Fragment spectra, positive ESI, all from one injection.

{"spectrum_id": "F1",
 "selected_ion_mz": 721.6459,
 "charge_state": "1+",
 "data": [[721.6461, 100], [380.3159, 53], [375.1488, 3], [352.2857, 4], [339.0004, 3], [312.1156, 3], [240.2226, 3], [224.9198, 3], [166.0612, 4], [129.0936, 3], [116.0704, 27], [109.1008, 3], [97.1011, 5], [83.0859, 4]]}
Candidate ion formulas, none certain: C44H85N2O5+ (score 0.73, explains 73%). If C44H85N2O5+: peaks explained: 380.3159 C23H42NO3+, 352.2857 C21H38NO3+, 116.0704 C5H10NO2+, 109.1008 C8H13+, 97.1011 C7H13+, 83.0859 C6H11+. RT = 454 s

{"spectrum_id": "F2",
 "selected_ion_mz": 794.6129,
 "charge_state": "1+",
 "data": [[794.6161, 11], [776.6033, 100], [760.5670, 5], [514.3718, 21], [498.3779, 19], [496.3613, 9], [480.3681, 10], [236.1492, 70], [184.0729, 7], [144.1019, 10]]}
Neutral losses: H2O to 776.6033. Low-mass fragments fit 144.1019 C7H14NO2+. RT = 456 s

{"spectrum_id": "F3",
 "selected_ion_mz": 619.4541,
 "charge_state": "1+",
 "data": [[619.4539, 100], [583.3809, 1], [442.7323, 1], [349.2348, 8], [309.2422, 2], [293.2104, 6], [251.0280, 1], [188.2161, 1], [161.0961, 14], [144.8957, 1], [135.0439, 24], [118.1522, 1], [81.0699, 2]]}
Candidate ion formulas, none certain: C35H64NaO7+ (score 0.20, explains 72%). Low-mass fragments fit 81.0699 C6H9+. RT = 460 s

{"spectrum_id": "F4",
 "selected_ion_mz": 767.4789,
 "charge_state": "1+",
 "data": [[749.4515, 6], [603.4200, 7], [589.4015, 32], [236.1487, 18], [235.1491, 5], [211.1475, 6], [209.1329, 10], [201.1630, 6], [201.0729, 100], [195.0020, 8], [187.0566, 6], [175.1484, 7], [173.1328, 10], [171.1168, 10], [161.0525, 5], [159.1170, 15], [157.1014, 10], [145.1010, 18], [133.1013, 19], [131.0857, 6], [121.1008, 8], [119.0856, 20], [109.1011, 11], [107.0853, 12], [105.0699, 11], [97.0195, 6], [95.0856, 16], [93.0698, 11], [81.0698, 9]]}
Low-mass fragments fit 173.1328 C13H17+, 171.1168 C13H15+, 159.1170 C12H15+, 157.1014 C12H13+, 145.1010 C11H13+, 133.1013 C10H13+, 131.0857 C10H11+, 121.1008 C9H13+, 119.0856 C9H11+, 109.1011 C8H13+, 107.0853 C8H11+, 105.0699 C8H9+, 95.0856 C7H11+, 93.0698 C7H9+, 81.0698 C6H9+. RT = 460 s

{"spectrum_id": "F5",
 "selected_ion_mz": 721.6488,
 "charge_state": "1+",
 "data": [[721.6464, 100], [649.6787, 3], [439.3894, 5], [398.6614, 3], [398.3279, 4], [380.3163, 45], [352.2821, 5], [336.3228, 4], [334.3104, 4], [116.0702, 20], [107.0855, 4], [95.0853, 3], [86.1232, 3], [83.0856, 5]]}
Low-mass fragments fit 116.0702 C5H10NO2+, 107.0855 C8H11+, 95.0853 C7H11+, 83.0856 C6H11+. RT = 462 s

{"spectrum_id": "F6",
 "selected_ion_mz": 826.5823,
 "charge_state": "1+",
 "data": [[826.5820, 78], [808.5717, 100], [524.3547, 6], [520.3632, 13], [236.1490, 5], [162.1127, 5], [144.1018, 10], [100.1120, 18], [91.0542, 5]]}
Neutral losses: H2O to 808.5717. Low-mass fragments fit 144.1018 C7H14NO2+, 100.1120 C6H14N+, 91.0542 C7H7+. RT = 462 s

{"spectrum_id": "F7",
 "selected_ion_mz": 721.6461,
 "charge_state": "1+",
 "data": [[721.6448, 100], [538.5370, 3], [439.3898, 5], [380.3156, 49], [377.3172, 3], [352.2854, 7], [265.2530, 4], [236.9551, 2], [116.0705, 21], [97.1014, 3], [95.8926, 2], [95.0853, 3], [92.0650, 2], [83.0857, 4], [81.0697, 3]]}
Candidate ion formulas, none certain: C44H85N2O5+ (score 0.58, explains 82%). If C44H85N2O5+: fragment formulas: 439.3898 C26H51N2O3+, 380.3156 C23H42NO3+, 377.3172 C23H41N2O2+, 352.2854 C21H38NO3+, 265.2530 C18H33O+, 116.0705 C5H10NO2+, 97.1014 C7H13+, 95.0853 C7H11+, 83.0857 C6H11+, 81.0697 C6H9+. RT = 463 s

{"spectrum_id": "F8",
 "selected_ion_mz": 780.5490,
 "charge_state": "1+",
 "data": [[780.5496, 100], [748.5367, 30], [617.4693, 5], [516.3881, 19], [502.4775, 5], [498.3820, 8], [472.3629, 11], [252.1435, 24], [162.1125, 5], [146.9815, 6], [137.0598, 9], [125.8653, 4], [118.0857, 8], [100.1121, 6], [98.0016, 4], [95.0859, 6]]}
Tentative composition C42H80NNaO8P+. Another ion of the same compound would help confirm this. RT = 467 s

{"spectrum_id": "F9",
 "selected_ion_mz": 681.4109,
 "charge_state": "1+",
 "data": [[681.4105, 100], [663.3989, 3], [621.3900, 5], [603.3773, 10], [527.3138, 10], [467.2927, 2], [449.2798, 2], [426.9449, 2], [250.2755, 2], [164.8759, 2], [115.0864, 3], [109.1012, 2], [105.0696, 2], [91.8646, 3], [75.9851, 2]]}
Ion C42H58NaO6+, likely [M+Na]+ of C42H58O6; structure open. RT = 467 s

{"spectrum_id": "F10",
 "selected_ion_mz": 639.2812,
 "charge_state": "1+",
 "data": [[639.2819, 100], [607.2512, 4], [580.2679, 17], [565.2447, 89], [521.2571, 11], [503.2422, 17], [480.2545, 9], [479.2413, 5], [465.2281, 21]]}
Tentative composition C36H39N4O7+. (p = 0.61). RT = 469 s.
Peaks:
  480.2545 C32H34NO3+ (C4H5N3O4 lost)
  521.2571 C34H35NO4+•
  565.2447 C33H33N4O5+ (C3H6O2 lost)
  639.2819 C36H39N4O7+ (precursor)

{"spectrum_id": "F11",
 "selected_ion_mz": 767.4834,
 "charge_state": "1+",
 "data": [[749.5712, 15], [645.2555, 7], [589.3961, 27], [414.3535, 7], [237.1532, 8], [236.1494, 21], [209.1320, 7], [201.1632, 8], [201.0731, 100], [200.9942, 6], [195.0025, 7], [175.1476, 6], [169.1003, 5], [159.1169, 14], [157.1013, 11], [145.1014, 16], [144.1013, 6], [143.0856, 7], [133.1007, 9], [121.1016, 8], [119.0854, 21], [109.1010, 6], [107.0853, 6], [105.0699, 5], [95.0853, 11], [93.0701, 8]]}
Ion C47H68NaO7+, likely [M+Na]+ of C47H68O7; structure open. Likely class: Prenol lipids. (p = 0.89). RT = 471 s.
Peaks:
  93.0701 C7H9+
  95.0853 C7H11+
  105.0699 C8H9+
  107.0853 C8H11+
  109.1010 C8H13+
  119.0854 C9H11+
  121.1016 C9H13+
  133.1007 C10H13+
  143.0856 C11H11+
  145.1014 C11H13+
  157.1013 C12H13+
  159.1169 C12H15+
  169.1003 C13H13+
  175.1476 C13H19+
  201.0731 C7H14NaO5+
  201.1632 C15H21+
  209.1320 C16H17+

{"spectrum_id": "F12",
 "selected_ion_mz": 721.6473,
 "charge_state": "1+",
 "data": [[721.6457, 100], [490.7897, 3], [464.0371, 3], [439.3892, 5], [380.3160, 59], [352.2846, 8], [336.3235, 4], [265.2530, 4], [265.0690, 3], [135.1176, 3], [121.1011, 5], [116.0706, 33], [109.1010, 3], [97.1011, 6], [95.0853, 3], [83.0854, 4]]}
Candidate ion formulas, none certain: C44H85N2O5+ (score 0.10, explains 77%). Low-mass fragments fit 121.1011 C9H13+, 116.0706 C5H10NO2+, 97.1011 C7H13+, 95.0853 C7H11+, 83.0854 C6H11+. RT = 471 s

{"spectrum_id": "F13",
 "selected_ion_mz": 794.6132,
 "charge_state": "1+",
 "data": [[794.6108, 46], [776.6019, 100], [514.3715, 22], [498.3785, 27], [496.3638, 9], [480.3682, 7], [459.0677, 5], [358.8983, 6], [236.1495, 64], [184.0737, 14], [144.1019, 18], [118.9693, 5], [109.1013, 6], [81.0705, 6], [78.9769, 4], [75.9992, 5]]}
Neutral losses: H2O to 776.6019. Low-mass fragments fit 144.1019 C7H14NO2+, 109.1013 C8H13+, 81.0705 C6H9+. RT = 472 s

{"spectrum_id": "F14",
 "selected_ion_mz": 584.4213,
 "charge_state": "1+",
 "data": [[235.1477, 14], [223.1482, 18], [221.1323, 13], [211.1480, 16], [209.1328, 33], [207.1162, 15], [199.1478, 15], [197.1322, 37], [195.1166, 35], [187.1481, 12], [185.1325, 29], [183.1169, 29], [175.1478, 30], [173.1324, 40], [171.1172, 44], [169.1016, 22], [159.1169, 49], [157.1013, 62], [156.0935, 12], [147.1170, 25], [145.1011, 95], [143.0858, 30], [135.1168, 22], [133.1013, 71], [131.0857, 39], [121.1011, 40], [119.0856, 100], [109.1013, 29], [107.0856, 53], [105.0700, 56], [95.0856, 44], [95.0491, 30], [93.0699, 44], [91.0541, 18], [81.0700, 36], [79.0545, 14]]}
Candidate ion formulas, none certain: C38H54N3O2+ (score 0.28, explains 100%). Low-mass fragments fit 173.1324 C13H17+, 171.1172 C13H15+, 169.1016 C13H13+, 159.1169 C12H15+, 157.1013 C12H13+, 147.1170 C11H15+, 145.1011 C11H13+, 143.0858 C11H11+, 135.1168 C10H15+, 133.1013 C10H13+, 131.0857 C10H11+, 121.1011 C9H13+, 119.0856 C9H11+, 109.1013 C8H13+, 107.0856 C8H11+, 105.0700 C8H9+, 95.0856 C7H11+, 95.0491 C6H7O+, 93.0699 C7H9+, 91.0541 C7H7+, 81.0700 C6H9+, 79.0545 C6H7+. Commonly read as 91.0541 (benzyl or tropylium), though other structures fit. RT = 476 s

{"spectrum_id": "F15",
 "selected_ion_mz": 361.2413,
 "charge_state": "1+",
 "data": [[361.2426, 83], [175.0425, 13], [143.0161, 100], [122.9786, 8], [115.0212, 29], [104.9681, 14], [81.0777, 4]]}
Ion C19H37O4S+, likely [M+H]+ of C19H36O4S; structure open. (p = 0.75). RT = 476 s.
Chance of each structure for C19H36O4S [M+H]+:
  methyl 3-(3-dodecoxy-3-oxopropyl)sulfanylpropanoate, CCCCCCCCCCCCOC(=O)CCSCCC(=O)OC: 51%
  3-(3-oxo-3-tridecoxypropyl)sulfanylpropanoic acid, CCCCCCCCCCCCCOC(=O)CCSCCC(=O)O: 4%
  none of these: 45%
Peaks:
  115.0212 C5H7OS+
  143.0161 C6H7O2S+
  175.0425 C7H11O3S+ (C12H26O lost)
  361.2426 C19H37O4S+ (precursor)

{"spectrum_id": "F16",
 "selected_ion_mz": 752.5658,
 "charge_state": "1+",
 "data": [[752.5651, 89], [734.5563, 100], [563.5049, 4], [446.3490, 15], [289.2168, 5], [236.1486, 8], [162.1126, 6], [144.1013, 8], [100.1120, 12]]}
Candidate ion formulas, none certain: C43H78NO9+ (score 0.84, explains 70%); C41H79NNaO9+ (score 0.12, explains 73%). If right, neutral C43H77NO9, [M+H]+. If C43H78NO9+: main product ions: 734.5563 C43H76NO8+, 563.5049 C36H67O4+, 446.3490 C24H48NO6+, 289.2168 C19H29O2+, 236.1486 C10H22NO5+, 162.1126 C7H16NO3+, 144.1013 C7H14NO2+, 100.1120 C6H14N+. Neutral losses: H2O to 734.5563. RT = 476 s

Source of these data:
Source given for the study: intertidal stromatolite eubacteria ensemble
Instrument: Q Exactive
Preparation in this study: Dried or wet substrate cores extracted with 100% methanol; reverse-phase C18 LC-MS/MS on Q Exactive, positive ESI.
Run details: material: stromatolite substrate core; method: C18 reverse phase, positive ESI, Q Exactive; extract: methanol (100%); core depth: top
Dataset: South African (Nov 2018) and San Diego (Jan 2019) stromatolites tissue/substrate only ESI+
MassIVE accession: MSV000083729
